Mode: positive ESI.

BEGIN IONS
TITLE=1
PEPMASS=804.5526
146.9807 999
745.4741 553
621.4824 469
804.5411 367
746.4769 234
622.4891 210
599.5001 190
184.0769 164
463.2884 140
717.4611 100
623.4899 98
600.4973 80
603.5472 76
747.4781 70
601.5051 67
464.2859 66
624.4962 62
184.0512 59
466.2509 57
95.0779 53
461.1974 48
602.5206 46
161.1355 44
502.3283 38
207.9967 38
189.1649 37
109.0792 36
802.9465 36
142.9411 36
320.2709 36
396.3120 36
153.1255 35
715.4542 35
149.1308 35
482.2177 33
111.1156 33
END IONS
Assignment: Tentatively the lipid PC 36:4 (C44H80NO8P, [M+Na]+). Retention time: 7.8 min.
Assigned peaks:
745.4741 C41H71NaO8P+ (loss of C3H9N)
466.2509 C19H42NNaO8P+
184.0769 C12H10NO+
146.9807 C2H5NaO4P+

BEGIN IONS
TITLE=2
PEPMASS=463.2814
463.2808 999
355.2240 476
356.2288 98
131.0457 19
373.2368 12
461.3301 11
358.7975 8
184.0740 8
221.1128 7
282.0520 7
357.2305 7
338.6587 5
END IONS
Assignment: Ion C28H40NaO4+, likely [M+Na]+ of C28H40O4; structure open. Retention time: 7.8 min.
Structure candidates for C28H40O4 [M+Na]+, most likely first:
Jiangxienone, CC(C)C(C)C=CC(C)C1CCC2C(=CC(=O)OC3(C)CCC=CC3=O)C(=O)CCC21C: 0.48
other: 0.52
Assigned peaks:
463.2808 C28H40NaO4+ (precursor)
355.2240 C21H32NaO3+
131.0457 C7H8NaO+

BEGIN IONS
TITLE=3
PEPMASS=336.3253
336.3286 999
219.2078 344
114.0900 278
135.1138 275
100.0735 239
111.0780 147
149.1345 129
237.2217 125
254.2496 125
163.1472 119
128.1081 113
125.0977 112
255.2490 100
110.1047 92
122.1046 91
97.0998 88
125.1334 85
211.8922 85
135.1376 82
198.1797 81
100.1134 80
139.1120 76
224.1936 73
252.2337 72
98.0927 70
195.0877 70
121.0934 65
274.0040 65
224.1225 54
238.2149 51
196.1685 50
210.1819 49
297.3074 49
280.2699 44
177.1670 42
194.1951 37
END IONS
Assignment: Ion formula probably C22H42NO+. This scan alone may not settle the call. Retention time: 7.9 min.

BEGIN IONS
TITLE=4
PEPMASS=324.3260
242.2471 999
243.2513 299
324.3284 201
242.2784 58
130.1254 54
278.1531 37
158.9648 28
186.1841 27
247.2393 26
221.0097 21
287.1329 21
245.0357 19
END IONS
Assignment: Ion C21H42NO+, likely [M+H]+ of C21H41NO; structure open. This scan alone may not settle the call. Retention time: 8.0 min.
Structure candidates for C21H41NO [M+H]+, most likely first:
CCCCCCCCCCCCCCC(=O)NC1CCCCC1 (in silico): 0.20
other: 0.80
Assigned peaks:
324.3284 C21H42NO+ (precursor)
242.2471 C15H32NO+ (loss of C6H10)

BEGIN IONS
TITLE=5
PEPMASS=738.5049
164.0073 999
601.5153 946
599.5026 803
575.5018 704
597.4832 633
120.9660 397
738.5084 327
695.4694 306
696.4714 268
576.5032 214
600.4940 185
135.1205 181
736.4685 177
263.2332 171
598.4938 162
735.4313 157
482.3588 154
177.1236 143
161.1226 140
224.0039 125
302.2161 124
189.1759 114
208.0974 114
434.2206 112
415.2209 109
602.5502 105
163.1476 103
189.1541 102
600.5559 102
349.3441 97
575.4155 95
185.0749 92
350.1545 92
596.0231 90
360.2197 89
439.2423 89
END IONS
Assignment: Ion formula probably C41H73NO8P+. Retention time: 8.0 min.
Assigned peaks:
738.5084 C41H73NO8P+ (precursor)
696.4714 C39H69O8P+•
695.4694 C39H68O8P+ (loss of C2H5N)
602.5502 C39H72NO3+
599.5026 C39H67O4+
598.4938 C35H69NO4P+
575.5018 C37H67O4+
482.3588 C24H53NO6P+
360.2197 C21H30NO4+
349.3441 C24H45O+
208.0974 C11H14NO3+
163.1476 C12H19+

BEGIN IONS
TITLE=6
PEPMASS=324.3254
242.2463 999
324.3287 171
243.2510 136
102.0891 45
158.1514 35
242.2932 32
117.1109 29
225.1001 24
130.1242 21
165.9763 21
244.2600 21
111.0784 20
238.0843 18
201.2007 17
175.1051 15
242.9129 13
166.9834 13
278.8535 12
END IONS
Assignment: Ion C21H42NO+, likely [M+H]+ of C21H41NO; structure open. This scan alone may not settle the call. Retention time: 8.0 min.
Assigned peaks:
324.3287 C21H42NO+ (precursor)
242.2463 C15H32NO+ (loss of C6H10)

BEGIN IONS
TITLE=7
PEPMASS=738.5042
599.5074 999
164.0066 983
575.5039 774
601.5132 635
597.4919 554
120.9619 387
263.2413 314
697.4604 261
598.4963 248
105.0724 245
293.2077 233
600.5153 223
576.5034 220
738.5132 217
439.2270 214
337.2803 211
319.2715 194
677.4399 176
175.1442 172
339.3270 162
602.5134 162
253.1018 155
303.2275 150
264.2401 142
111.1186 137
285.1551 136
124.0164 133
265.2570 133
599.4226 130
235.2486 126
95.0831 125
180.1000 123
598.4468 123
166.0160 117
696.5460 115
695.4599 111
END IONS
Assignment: Tentatively the lipid PE 34:2 (C39H74NO8P, [M+Na]+). Retention time: 8.0 min.
Assigned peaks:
738.5132 C39H74NNaO8P+ (precursor)
695.4599 C37H69NaO8P+ (loss of C2H5N)
600.5153 C35H71NO4P+
599.4226 C37H60O4P+
339.3270 C22H43O2+
303.2275 C18H32NaO2+
293.2077 C16H30NaO3+
253.1018 C20H13+
180.1000 C8H15NNaO2+

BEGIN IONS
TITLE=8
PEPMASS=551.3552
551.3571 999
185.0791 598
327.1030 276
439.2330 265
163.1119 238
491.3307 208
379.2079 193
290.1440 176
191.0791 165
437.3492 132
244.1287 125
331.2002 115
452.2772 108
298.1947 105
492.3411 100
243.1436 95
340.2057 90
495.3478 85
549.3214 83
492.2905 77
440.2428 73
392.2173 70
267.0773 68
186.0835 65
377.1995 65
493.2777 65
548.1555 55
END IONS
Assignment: Ion C29H52NaO8+, likely [M+Na]+ of C29H52O8; structure open. This scan alone may not settle the call. Retention time: 8.1 min.
Assigned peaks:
551.3571 C29H52NaO8+ (precursor)
493.2777 C25H42NaO8+ (loss of C4H10)
439.2330 C21H36NaO8+
437.3492 C23H49O7+
392.2173 C20H33NaO6+•
379.2079 C19H32NaO6+
327.1030 C13H20NaO8+
298.1947 C20H26O2+•
185.0791 C7H14NaO4+
163.1119 C11H15O+

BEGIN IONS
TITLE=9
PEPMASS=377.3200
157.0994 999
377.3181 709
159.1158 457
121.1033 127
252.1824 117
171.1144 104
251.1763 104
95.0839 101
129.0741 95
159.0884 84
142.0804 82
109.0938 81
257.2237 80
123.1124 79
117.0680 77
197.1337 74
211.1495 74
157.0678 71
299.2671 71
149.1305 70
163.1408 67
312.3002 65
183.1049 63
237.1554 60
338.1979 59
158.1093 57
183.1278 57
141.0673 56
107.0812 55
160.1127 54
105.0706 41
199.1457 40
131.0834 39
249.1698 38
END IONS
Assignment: Ion formula probably C28H41+. This ion alone may not settle the call. Much of the strong signal is not assigned to this ion. Retention time: 8.2 min.

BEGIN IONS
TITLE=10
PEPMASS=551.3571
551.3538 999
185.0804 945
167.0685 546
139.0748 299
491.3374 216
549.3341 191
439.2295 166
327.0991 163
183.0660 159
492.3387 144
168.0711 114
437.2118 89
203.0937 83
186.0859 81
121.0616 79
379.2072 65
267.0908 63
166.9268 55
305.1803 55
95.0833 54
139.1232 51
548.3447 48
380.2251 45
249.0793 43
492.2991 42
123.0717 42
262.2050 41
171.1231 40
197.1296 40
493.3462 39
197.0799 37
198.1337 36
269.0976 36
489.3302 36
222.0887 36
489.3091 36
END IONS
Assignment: Ion C29H52NaO8+, likely [M+Na]+ of C29H52O8; structure open. Retention time: 8.2 min.
Assigned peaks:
551.3538 C29H52NaO8+ (precursor)
439.2295 C21H36NaO8+
437.2118 C21H34NaO8+
379.2072 C19H32NaO6+
185.0804 C9H13O4+
183.0660 C9H11O4+
167.0685 C7H12NaO3+
139.0748 C8H11O2+
121.0616 C6H10NaO+

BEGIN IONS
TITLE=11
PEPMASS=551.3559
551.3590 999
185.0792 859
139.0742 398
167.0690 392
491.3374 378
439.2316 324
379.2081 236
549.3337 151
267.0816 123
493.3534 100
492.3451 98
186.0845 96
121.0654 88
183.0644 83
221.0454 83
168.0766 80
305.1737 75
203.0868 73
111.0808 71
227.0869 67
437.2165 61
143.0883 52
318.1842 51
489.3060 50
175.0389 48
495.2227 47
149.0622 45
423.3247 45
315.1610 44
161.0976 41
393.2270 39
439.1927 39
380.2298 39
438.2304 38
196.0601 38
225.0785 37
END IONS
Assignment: Ion C29H52NaO8+, likely [M+Na]+ of C29H52O8; structure open. Retention time: 8.2 min.
Assigned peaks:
551.3590 C29H52NaO8+ (precursor)
439.2316 C21H36NaO8+
437.2165 C21H34NaO8+
393.2270 C20H34NaO6+
379.2081 C19H32NaO6+
305.1737 C16H26NaO4+
221.0454 C11H9O5+
203.0868 C16H11+
185.0792 C7H14NaO4+
175.0389 C10H7O3+
167.0690 C7H12NaO3+
121.0654 C8H9O+
111.0808 C7H11O+

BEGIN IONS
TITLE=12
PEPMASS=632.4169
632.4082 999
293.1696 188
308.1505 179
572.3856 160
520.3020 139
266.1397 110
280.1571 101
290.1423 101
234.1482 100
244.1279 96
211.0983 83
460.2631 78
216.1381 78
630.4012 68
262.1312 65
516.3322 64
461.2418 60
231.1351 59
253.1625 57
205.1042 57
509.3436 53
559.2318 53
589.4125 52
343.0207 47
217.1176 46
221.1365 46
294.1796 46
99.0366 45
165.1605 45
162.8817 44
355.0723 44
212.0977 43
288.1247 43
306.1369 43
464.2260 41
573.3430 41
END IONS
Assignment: Mass differences fit HNCO to 589.4125, C3H9N to 573.3430. No formula scored well. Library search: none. Retention time: 8.2 min.

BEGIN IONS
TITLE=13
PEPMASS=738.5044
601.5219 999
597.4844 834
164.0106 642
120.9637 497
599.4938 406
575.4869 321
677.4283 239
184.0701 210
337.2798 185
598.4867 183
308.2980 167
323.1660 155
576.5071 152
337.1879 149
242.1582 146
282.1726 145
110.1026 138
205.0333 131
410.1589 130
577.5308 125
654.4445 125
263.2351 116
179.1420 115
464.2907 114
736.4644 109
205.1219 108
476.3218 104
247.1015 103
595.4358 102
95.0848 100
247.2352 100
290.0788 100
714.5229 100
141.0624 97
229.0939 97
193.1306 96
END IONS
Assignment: Ion formula probably C39H74NNaO8P+. Retention time: 8.2 min.
Assigned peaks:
654.4445 C34H66NNaO7P+ (loss of C5H8O)
597.4844 C37H66NaO4+
464.2907 C24H44NNaO4P+
323.1660 C21H23O3+
205.1219 C13H17O2+
95.0848 C7H11+

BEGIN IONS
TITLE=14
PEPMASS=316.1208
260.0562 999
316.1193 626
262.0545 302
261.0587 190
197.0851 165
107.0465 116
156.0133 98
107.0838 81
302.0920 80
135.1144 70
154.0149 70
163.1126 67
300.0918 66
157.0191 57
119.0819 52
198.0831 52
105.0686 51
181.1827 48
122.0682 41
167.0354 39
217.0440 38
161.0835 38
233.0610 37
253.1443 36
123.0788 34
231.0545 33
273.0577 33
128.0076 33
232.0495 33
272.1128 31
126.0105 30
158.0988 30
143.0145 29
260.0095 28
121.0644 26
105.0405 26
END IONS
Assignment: Composition C17H19ClN3O+; not identified further. This scan alone may not settle the call. Retention time: 8.2 min.

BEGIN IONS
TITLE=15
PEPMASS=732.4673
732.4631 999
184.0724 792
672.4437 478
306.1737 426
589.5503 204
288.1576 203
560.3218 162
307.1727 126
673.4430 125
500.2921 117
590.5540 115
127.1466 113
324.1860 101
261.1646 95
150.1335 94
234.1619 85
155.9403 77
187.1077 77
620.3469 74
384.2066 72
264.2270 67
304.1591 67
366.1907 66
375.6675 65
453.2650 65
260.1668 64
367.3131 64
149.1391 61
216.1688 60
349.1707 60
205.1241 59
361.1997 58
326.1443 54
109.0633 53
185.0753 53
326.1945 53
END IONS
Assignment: Mass differences fit C2H4O2 to 672.4437. Low-mass fragments fit 149.1391 C5H17N4O+. No formula scored well. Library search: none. Retention time: 8.3 min.

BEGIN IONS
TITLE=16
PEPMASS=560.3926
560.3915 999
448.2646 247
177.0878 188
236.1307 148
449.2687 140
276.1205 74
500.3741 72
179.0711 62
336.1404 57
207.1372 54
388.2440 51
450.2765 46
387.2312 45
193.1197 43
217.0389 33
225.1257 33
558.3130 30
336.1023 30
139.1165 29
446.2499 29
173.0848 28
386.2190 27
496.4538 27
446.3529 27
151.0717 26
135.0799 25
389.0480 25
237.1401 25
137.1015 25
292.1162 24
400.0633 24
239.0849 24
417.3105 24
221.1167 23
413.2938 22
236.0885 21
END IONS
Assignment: Ion C31H55NNaO6+, likely [M+Na]+ of C31H55NO6; structure open. This scan alone may not settle the call. Retention time: 8.3 min.
Assigned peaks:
560.3915 C31H55NNaO6+ (precursor)
448.2646 C23H39NNaO6+
446.2499 C23H37NNaO6+
388.2440 C21H35NNaO4+
336.1404 C15H23NNaO6+
276.1205 C13H19NNaO4+
236.0885 C10H15NNaO4+
225.1257 C14H18NaO+
193.1197 C10H18NaO2+
179.0711 C10H11O3+
177.0878 C9H14NaO2+
173.0848 C11H11NO+•
135.0799 C9H11O+

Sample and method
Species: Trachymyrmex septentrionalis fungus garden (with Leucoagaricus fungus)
Mass spectrometer: maXis
Study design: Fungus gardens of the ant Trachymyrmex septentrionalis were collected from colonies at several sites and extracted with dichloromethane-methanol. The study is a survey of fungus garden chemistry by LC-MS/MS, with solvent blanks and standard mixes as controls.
Health: healthy
Method: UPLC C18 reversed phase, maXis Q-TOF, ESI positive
Setting: Georgia (colony collection site)
Latitude and longitude as deposited: 33.08 N, 81.77 W
Extract: dichloromethane-methanol 2:1
Material: fungus garden
Title: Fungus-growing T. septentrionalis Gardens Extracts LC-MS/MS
Keywords: Trachymyrmex septentrionalis
